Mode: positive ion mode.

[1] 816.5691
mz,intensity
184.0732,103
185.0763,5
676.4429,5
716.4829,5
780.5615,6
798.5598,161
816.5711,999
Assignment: Tentative composition C44H81NO10P+. What was isolated is the M+2 isotope of that ion. It comes off at 225 s.

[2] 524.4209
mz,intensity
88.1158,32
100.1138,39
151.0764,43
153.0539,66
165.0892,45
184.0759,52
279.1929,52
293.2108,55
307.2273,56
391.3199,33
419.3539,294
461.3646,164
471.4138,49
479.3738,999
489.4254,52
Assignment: Tentative formulas, best first: C33H54N3O2+, score 0.20. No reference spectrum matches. It comes off at 245 s.

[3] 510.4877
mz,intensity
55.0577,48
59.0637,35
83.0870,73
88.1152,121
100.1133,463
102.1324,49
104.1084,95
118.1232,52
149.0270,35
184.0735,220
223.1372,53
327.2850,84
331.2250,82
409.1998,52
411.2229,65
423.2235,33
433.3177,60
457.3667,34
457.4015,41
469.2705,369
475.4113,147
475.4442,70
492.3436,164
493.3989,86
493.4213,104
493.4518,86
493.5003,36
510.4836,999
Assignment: Fragments with one fitting formula: 118.1232 C6H16NO+, 100.1133 C6H14N+. No formula scored well. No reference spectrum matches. It comes off at 215 s.

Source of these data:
Organism: Homo sapiens
Study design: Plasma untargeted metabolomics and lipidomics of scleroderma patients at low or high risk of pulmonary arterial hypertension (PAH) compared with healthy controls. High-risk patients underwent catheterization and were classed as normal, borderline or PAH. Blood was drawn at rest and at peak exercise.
Run details: material: plasma; clinical group: healthy control; treatment: peak exercise; method: reversed-phase LC-MS, positive mode, QTOF
Study: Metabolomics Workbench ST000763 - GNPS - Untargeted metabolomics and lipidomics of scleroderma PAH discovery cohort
